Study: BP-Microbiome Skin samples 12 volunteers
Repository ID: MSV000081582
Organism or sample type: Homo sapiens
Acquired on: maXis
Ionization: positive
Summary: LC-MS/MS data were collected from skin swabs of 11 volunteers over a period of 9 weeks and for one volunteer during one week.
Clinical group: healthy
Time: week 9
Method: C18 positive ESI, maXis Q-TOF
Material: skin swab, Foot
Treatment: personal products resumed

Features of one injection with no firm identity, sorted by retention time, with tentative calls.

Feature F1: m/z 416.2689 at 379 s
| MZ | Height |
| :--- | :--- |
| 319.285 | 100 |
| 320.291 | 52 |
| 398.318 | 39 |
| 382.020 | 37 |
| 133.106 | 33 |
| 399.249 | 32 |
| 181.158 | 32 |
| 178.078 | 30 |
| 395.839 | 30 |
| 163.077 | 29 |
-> The ion is C18H42NO7S+. A better scan would help confirm this.

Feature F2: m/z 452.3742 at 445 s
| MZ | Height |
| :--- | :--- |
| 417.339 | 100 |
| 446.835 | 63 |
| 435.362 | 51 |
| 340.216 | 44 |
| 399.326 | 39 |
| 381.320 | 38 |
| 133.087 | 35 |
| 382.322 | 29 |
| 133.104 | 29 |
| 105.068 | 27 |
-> Ion formula probably C27H50NO4+. Some main peaks are unassigned, so the spectrum may be mixed.

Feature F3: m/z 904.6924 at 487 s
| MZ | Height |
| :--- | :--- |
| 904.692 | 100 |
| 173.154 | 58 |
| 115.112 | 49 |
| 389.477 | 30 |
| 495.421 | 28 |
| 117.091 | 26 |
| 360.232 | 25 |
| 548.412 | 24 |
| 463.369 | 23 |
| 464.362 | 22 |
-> No formula scored well. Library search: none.

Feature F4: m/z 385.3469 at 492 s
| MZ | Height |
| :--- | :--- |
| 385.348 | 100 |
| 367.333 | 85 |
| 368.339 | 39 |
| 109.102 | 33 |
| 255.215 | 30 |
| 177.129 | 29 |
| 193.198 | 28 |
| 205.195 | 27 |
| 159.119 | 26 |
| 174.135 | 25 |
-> The ion is C27H45O+.

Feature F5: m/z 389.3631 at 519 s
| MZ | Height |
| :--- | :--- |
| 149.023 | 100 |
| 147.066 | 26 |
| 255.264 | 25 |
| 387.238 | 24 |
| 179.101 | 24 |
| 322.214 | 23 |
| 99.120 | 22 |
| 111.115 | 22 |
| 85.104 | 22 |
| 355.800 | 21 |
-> Ion formula probably C23H49O4+. Another ion of the same compound would help confirm this. Some main peaks are unassigned, so the spectrum may be mixed.

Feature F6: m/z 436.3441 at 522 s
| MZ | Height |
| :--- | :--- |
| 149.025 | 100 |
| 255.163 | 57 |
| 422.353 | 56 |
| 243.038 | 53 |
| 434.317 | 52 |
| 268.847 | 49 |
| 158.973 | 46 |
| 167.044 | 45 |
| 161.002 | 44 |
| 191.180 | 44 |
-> Ion formula probably C26H46NO4+. A better scan would help confirm this. Some main peaks are unassigned, so the spectrum may be mixed.

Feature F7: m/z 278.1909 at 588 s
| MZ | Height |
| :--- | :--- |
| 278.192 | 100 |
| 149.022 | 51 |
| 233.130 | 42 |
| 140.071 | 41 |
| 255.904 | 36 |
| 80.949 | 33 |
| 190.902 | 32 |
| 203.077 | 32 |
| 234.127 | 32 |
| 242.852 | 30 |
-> The ion is C20H24N+. A better scan would help confirm this. Some main peaks are unassigned, so the spectrum may be mixed.
